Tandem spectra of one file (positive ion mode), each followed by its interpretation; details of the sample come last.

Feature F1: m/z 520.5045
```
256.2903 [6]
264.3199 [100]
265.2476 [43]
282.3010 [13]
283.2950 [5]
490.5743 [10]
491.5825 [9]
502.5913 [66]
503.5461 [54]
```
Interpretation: Composition C34H66NO2+; not identified further. A better scan would help confirm this. Much of the strong signal is not assigned to this ion. RT = 56.1 min

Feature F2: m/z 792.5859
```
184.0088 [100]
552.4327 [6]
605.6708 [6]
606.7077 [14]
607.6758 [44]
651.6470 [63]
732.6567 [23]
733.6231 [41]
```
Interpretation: Ion formula probably C46H83NO7P+. A better scan would help confirm this. Much of the strong signal is not assigned to this ion. RT = 56.1 min

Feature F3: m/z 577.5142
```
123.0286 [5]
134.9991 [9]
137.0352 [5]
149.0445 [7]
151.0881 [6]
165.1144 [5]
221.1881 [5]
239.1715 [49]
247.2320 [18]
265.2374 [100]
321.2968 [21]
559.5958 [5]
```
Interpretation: Composition C37H69O4+; not identified further. A better scan would help confirm this. RT = 56.1 min

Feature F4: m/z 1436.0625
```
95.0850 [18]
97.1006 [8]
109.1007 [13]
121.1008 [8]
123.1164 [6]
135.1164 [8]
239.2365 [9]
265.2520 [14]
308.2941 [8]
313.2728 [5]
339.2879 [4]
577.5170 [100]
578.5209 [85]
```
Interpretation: Ion formula probably C78H153N2O16P2+. Another ion of the same compound would help confirm this. Much of the strong signal is not assigned to this ion. RT = 56.2 min

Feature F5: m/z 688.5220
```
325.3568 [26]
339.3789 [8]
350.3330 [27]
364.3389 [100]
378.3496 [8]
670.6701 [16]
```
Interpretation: Composition C38H75NO7P+; not identified further. A better scan would help confirm this. Much of the strong signal is not assigned to this ion. RT = 56.5 min

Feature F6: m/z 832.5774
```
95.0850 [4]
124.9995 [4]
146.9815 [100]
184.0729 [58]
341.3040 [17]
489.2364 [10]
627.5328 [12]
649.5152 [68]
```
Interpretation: Ion C46H84NNaO8P+, likely [M+Na]+ of C46H84NO8P; structure open. Likely class: Glycerophospholipids. RT = 56.6 min.
Assigned peaks: 489.2364: C25H39NaO6P+ | 341.3040: C21H41O3+ | 146.9815: C2H5NaO4P+ | 95.0850: C7H11+

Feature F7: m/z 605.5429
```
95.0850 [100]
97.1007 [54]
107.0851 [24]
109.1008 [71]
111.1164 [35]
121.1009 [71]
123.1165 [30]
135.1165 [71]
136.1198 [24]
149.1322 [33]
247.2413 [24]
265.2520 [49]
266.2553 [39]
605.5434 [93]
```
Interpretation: By mass alone: 149.1322 C11H17+, 135.1165 C10H15+, 123.1165 C9H15+, 121.1009 C9H13+, 111.1164 C8H15+, 109.1008 C8H13+, 107.0851 C8H11+, 97.1007 C7H13+, 95.0850 C7H11+. No confident formula. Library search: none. RT = 56.6 min

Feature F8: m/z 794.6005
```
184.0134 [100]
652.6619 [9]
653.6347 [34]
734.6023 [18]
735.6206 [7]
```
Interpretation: A weak lead: PC 38:3, C46H86NO8P, [M+H-H2O]+. RT = 56.8 min

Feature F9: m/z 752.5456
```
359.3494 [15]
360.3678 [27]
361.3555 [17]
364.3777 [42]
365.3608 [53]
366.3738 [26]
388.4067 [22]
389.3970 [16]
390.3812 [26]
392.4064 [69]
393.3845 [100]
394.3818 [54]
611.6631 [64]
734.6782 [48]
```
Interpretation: Composition C43H77NO7P+; not identified further. The selected precursor is its M+2 isotope peak. RT = 56.8 min

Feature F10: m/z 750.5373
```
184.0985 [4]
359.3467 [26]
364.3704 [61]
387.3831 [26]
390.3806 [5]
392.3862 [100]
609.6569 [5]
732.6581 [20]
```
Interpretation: Composition C43H77NO7P+; not identified further. Likely class: Glycerophospholipids. A better scan would help confirm this. RT = 56.8 min.
Assigned peaks: 392.3862: C26H50NO+ | 387.3831: C24H51O3+

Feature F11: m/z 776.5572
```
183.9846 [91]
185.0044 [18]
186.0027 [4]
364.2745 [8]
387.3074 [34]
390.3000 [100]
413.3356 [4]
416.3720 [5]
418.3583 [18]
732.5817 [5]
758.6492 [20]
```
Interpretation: Ion formula probably C45H79NO7P+. A better scan would help confirm this. RT = 57.0 min

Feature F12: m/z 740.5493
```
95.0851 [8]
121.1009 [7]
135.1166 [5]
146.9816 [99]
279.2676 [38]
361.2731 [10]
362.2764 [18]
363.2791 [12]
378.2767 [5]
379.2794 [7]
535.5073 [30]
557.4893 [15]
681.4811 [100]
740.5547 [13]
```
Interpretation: Ion C40H80NNaO7P+, likely [M+Na]+ of C40H80NO7P; structure open. Likely class: Glycerophospholipids. RT = 57.0 min.
Assigned peaks: 740.5547: C40H80NNaO7P+ (precursor) | 681.4811: C37H71NaO7P+ | 535.5073: C35H67O3+ | 379.2794: C21H40NaO4+ | 361.2731: C23H37O3+ | 279.2676: C19H35O+ | 146.9816: C2H5NaO4P+ | 135.1166: C10H15+ | 121.1009: C9H13+ | 95.0851: C7H11+

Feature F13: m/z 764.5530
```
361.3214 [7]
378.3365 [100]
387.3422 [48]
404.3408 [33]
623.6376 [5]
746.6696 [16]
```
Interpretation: Composition C44H79NO7P+; not identified further. Likely class: Glycerophospholipids. A better scan would help confirm this. RT = 57.2 min.
Assigned peaks: 378.3365: C24H44NO2+

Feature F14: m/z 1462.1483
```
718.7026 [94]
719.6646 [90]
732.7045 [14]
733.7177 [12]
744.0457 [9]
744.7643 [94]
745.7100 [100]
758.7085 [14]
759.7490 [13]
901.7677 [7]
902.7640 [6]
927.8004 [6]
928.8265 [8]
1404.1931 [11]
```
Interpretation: Composition C80H164N2NaO14P2+; not identified further. Another ion of the same compound would help confirm this. Much of the strong signal is not assigned to this ion. RT = 57.3 min

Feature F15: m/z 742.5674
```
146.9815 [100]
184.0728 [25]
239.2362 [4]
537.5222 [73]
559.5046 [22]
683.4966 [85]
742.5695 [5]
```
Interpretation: Ion formula probably C40H82NNaO7P+. Likely class: Glycerophospholipids. RT = 57.3 min.
Assigned peaks: 742.5695: C40H82NNaO7P+ (precursor) | 683.4966: C37H73NaO7P+ | 537.5222: C35H69O3+ | 239.2362: C16H31O+ | 146.9815: C2H5NaO4P+

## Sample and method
Organism: Homo sapiens
Mass spectrometer: LTQ Orbitrap Velos
Time: 7 hours
Treatment: MERS-CoV delta16 mutant infection
Material: Calu-3 2B4 cells
Method: lipidomics, positive mode
Dataset: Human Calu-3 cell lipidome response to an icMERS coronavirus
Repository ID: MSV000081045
